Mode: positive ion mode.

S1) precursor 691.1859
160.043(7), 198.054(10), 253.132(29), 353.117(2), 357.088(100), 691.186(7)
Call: Best ion formula, uncertain: C32H36N4NaO8S2+. Confidence 0.74. Eluted at 315 s.
Fragment ions: m/z 160.043 C6H10NO2S+ | m/z 253.132 C14H18N2NaO+ | m/z 691.186 C32H36N4NaO8S2+ (precursor)

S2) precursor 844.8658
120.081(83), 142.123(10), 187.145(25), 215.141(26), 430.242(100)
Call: By mass alone: 142.123 C8H16NO+, 120.081 C8H10N+. Eluted at 565 s.

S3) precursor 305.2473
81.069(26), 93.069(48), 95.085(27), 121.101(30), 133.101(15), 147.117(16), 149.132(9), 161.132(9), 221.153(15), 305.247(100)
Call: A weak lead: FA 20:4, C20H32O2, [M+H]+. Confidence 0.53. Eluted at 897 s.
Fragment ions: m/z 81.069 C6H9+ | m/z 93.069 C7H9+ | m/z 95.085 C7H11+ | m/z 121.101 C9H13+ | m/z 133.101 C10H13+ | m/z 147.117 C11H15+ | m/z 149.132 C11H17+ | m/z 161.132 C12H17+ | m/z 221.153 C14H21O2+ (loss of C6H12) | m/z 305.247 C20H33O2+ (precursor)

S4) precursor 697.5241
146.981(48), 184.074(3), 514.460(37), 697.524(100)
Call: Likely formula C37H75N2O6P ([M+Na]+, ion C37H75N2NaO6P+). A better scan would help confirm this. Confidence 0.83. Eluted at 1038 s.
Fragment ions: m/z 146.981 C2H5NaO4P+ | m/z 514.460 C32H61NNaO2+ | m/z 697.524 C37H75N2NaO6P+ (precursor)

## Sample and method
Organism: Mus musculus
MS platform: impact II
Study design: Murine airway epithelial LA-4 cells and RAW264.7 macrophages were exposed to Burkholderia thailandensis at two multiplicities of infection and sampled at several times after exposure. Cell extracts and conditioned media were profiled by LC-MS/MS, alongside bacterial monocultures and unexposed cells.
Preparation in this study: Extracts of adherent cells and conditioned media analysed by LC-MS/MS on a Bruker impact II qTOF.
Run details: material: cells; strain: LA-4; treatment: exposed to B. thailandensis; time: 24 h post exposure
Project: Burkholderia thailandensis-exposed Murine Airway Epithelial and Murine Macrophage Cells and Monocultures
